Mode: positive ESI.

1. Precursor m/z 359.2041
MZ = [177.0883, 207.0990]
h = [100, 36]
assignment = ["C7H9N6+", "C10H13N3O2+•"]
Annotation?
The ion is C14H27N6O5+. Class: Organonitrogen compounds. Eluted at 5.7 min.
Structure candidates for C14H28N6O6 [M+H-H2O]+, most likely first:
  COCN(CO)c1nc(N(COC)COC)nc(N(COC)COC)n1 30%
  other 70%

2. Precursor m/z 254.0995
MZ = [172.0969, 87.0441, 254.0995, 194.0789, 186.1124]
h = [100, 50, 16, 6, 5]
assignment = ["C8H14NO3+ (C2H3NaO2 lost)", "C4H7O2+", "precursor", "C8H13NNaO3+ (C2H4O2 lost)", "C9H16NO3+ (CHNaO2 lost)"]
Best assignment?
Tentatively 2-[acetyl(2-acetyloxyethyl)amino]ethyl acetate, CC(=O)OCCN(CCOC(C)=O)C(C)=O (C10H17NO5, [M+Na]+). Class: Carboxylic acids and derivatives. Eluted at 5.8 min.
Structure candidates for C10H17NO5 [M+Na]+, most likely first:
  2-[acetyl(2-acetyloxyethyl)amino]ethyl acetate, CC(=O)OCCN(CCOC(C)=O)C(C)=O 65%
  other 35%

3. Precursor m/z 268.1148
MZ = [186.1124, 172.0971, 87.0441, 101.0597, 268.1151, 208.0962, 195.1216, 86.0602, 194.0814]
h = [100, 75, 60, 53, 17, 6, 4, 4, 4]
assignment = ["C9H16NO3+ (C2H3NaO2 lost)", "C8H14NO3+ (C3H5NaO2 lost)", "C4H7O2+", "C5H9O2+", "precursor", "C11H14NO3+ (H5NaO2 lost)", "", "C4H8NO+", "C10H12NO3+ (CH7NaO2 lost)"]
What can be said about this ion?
C11H19NNaO5+; most likely C11H19NO5 as [M+Na]+. No structure assigned. Class: Carboxylic acids and derivatives. This ion alone may not settle the call. Eluted at 5.8 min.

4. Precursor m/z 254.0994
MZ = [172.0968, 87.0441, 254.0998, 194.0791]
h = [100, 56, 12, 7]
assignment = ["C8H14NO3+ (C2H3NaO2 lost)", "C4H7O2+", "precursor", "C8H13NNaO3+ (C2H4O2 lost)"]
Best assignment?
Tentatively 2-[acetyl(2-acetyloxyethyl)amino]ethyl acetate, CC(=O)OCCN(CCOC(C)=O)C(C)=O (C10H17NO5, [M+Na]+). Class: Carboxylic acids and derivatives. Eluted at 5.9 min.
Structure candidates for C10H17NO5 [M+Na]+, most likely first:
  2-[acetyl(2-acetyloxyethyl)amino]ethyl acetate, CC(=O)OCCN(CCOC(C)=O)C(C)=O 65%
  other 35%

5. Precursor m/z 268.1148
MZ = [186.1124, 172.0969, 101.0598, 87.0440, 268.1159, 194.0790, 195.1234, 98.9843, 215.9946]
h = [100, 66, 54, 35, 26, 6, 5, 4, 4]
assignment = ["C9H16NO3+ (C2H3NaO2 lost)", "C8H14NO3+ (C3H5NaO2 lost)", "C5H9O2+", "C4H7O2+", "precursor", "C8H13NNaO3+ (C3H6O2 lost)", "", "", ""]
What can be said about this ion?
C11H19NNaO5+; most likely C11H19NO5 as [M+Na]+. No structure assigned. Class: Carboxylic acids and derivatives. This ion alone may not settle the call. Eluted at 5.9 min.

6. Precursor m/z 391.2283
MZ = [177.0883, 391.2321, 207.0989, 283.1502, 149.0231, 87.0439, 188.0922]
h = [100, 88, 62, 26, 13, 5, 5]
assignment = ["C7H9N6+", "precursor", "C8H11N6O+", "", "C8H5O3+", "C4H7O2+", ""]
What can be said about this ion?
[M+H]+ of C15H30N6O6, probably Hexa(methoxymethyl)melamine, COCN(COC)c1nc(N(COC)COC)nc(N(COC)COC)n1. Class: Organonitrogen compounds. Eluted at 5.9 min.
Structure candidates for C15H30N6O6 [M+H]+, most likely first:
  Hexa(methoxymethyl)melamine, COCN(COC)c1nc(N(COC)COC)nc(N(COC)COC)n1 78%
  other 22%

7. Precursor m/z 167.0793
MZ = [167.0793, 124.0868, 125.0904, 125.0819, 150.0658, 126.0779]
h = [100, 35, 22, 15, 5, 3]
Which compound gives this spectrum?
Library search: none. No confident formula. Eluted at 6.0 min.

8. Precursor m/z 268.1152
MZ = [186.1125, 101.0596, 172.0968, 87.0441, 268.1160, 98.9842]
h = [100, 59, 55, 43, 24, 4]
assignment = ["C9H16NO3+ (C2H3NaO2 lost)", "C5H9O2+", "C8H14NO3+ (C3H5NaO2 lost)", "C4H7O2+", "precursor", ""]
Identity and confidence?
C11H19NNaO5+; most likely C11H19NO5 as [M+Na]+. No structure assigned. Class: Carboxylic acids and derivatives. This ion alone may not settle the call. Eluted at 6.0 min.

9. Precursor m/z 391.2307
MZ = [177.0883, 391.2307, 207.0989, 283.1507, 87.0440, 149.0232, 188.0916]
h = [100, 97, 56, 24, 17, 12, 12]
assignment = ["C7H9N6+", "precursor", "C8H11N6O+", "", "C4H7O2+", "C8H5O3+", "C8H14NO4+"]
What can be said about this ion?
Tentatively Hexa(methoxymethyl)melamine, COCN(COC)c1nc(N(COC)COC)nc(N(COC)COC)n1 (C15H30N6O6, [M+H]+). Class: Organonitrogen compounds. Eluted at 6.0 min.
Structure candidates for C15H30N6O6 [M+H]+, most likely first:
  Hexa(methoxymethyl)melamine, COCN(COC)c1nc(N(COC)COC)nc(N(COC)COC)n1 51%
  other 49%

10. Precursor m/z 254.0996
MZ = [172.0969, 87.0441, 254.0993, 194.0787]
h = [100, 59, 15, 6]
assignment = ["C8H14NO3+ (C2H3NaO2 lost)", "C4H7O2+", "precursor", "C8H13NNaO3+ (C2H4O2 lost)"]
What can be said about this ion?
Tentatively 2-[acetyl(2-acetyloxyethyl)amino]ethyl acetate, CC(=O)OCCN(CCOC(C)=O)C(C)=O (C10H17NO5, [M+Na]+). Class: Carboxylic acids and derivatives. Eluted at 6.0 min.
Structure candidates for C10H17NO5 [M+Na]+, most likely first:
  2-[acetyl(2-acetyloxyethyl)amino]ethyl acetate, CC(=O)OCCN(CCOC(C)=O)C(C)=O 65%
  other 35%

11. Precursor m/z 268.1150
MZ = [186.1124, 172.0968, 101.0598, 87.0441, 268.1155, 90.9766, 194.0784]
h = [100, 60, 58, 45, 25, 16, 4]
assignment = ["C9H16NO3+ (C2H3NaO2 lost)", "C8H14NO3+ (C3H5NaO2 lost)", "C5H9O2+", "C4H7O2+", "precursor", "", "C8H13NNaO3+ (C3H6O2 lost)"]
Annotation?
C11H19NNaO5+; most likely C11H19NO5 as [M+Na]+. No structure assigned. Class: Carboxylic acids and derivatives. This ion alone may not settle the call. Eluted at 6.1 min.

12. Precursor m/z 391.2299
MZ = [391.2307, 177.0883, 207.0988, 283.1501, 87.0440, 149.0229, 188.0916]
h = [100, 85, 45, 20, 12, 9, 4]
assignment = ["precursor", "C7H9N6+", "", "", "C4H7O2+", "C8H5O3+", "C8H14NO4+"]
Identity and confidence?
Tentatively Hexa(methoxymethyl)melamine, COCN(COC)c1nc(N(COC)COC)nc(N(COC)COC)n1 (C15H30N6O6, [M+H]+). Class: Organonitrogen compounds. Eluted at 6.1 min.
Structure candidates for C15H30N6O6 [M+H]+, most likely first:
  Hexa(methoxymethyl)melamine, COCN(COC)c1nc(N(COC)COC)nc(N(COC)COC)n1 51%
  other 49%

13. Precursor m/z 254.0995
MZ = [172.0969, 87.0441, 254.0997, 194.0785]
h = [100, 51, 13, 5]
assignment = ["C8H14NO3+ (C2H3NaO2 lost)", "C4H7O2+", "precursor", "C8H13NNaO3+ (C2H4O2 lost)"]
Annotation?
Tentatively 2-[acetyl(2-acetyloxyethyl)amino]ethyl acetate, CC(=O)OCCN(CCOC(C)=O)C(C)=O (C10H17NO5, [M+Na]+). Class: Carboxylic acids and derivatives. Eluted at 6.1 min.
Structure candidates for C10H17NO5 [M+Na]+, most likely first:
  2-[acetyl(2-acetyloxyethyl)amino]ethyl acetate, CC(=O)OCCN(CCOC(C)=O)C(C)=O 65%
  other 35%

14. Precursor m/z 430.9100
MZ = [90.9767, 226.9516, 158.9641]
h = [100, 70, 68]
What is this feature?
Likely inorganic or metal-containing ion. Eluted at 6.1 min.

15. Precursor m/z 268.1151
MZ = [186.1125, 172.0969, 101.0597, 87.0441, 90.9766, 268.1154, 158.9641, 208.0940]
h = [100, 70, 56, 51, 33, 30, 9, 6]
assignment = ["C9H16NO3+ (C2H3NaO2 lost)", "C8H14NO3+ (C3H5NaO2 lost)", "C5H9O2+", "C4H7O2+", "", "precursor", "", "C9H15NNaO3+ (C2H4O2 lost)"]
What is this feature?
C11H19NNaO5+; most likely C11H19NO5 as [M+Na]+. No structure assigned. Class: Carboxylic acids and derivatives. This ion alone may not settle the call. Eluted at 6.2 min.

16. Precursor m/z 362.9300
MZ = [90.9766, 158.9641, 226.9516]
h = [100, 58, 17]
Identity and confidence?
Likely salt cluster ion: C2H9O10SNa6+. Eluted at 6.2 min.

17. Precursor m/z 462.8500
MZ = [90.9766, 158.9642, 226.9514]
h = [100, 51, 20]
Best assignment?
Likely salt cluster ion: C4H8O10Cl2Na6K+. Eluted at 6.2 min.

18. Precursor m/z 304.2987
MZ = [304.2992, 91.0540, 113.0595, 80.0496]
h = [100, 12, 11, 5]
assignment = ["precursor", "C7H7+", "", "C5H6N+"]
What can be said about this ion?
The ion is C21H38N+. Class: Benzene and substituted derivatives. A better scan would help confirm this. Eluted at 6.2 min.

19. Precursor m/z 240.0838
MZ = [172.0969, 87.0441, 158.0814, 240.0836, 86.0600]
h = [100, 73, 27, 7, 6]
assignment = ["C8H14NO3+ (CHNaO2 lost)", "C4H7O2+", "C7H12NO3+ (C2H3NaO2 lost)", "precursor", "C4H8NO+"]
Annotation?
C9H15NNaO5+; most likely C9H15NO5 as [M+Na]+. No structure assigned. Class: Carboxylic acids and derivatives. This ion alone may not settle the call. Eluted at 6.2 min.

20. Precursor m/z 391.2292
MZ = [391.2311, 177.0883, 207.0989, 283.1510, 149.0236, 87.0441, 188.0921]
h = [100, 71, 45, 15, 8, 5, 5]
assignment = ["precursor", "C7H9N6+", "C8H11N6O+", "", "C8H5O3+", "C4H7O2+", ""]
Best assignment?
[M+H]+ of C15H30N6O6, probably Hexa(methoxymethyl)melamine, COCN(COC)c1nc(N(COC)COC)nc(N(COC)COC)n1. Class: Organonitrogen compounds. Eluted at 6.2 min.
Structure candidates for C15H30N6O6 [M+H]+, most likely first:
  Hexa(methoxymethyl)melamine, COCN(COC)c1nc(N(COC)COC)nc(N(COC)COC)n1 77%
  other 23%

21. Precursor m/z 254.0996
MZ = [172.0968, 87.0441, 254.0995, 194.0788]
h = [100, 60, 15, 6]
assignment = ["C8H14NO3+ (C2H3NaO2 lost)", "C4H7O2+", "precursor", "C8H13NNaO3+ (C2H4O2 lost)"]
Identity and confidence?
Tentatively 2-[acetyl(2-acetyloxyethyl)amino]ethyl acetate, CC(=O)OCCN(CCOC(C)=O)C(C)=O (C10H17NO5, [M+Na]+). Class: Carboxylic acids and derivatives. Eluted at 6.2 min.
Structure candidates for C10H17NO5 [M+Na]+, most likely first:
  2-[acetyl(2-acetyloxyethyl)amino]ethyl acetate, CC(=O)OCCN(CCOC(C)=O)C(C)=O 65%
  other 35%

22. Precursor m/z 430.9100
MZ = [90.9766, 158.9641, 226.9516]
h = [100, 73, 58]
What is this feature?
Likely inorganic or metal-containing ion. Eluted at 6.2 min.

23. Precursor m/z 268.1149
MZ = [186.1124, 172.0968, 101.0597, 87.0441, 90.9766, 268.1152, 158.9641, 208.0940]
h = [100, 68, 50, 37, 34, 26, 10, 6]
assignment = ["C9H16NO3+ (C2H3NaO2 lost)", "C8H14NO3+ (C3H5NaO2 lost)", "C5H9O2+", "C4H7O2+", "", "precursor", "", "C9H15NNaO3+ (C2H4O2 lost)"]
Annotation?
C11H19NNaO5+; most likely C11H19NO5 as [M+Na]+. No structure assigned. This ion alone may not settle the call. Eluted at 6.2 min.

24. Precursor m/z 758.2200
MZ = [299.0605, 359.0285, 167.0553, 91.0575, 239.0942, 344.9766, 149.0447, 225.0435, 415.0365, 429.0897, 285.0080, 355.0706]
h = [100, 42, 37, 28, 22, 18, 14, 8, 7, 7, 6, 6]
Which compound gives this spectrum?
Likely siloxane background ion. Eluted at 6.3 min.

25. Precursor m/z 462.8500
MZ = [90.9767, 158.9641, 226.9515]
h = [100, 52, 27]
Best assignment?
Likely salt cluster ion: C4H8O10Cl2Na6K+. Eluted at 6.3 min.

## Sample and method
MS platform: Q-Exactive
Study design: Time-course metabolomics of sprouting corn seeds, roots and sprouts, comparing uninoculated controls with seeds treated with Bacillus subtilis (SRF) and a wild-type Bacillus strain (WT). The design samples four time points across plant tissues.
Run type: blank
Data set: Corn Time Laps II
Tags: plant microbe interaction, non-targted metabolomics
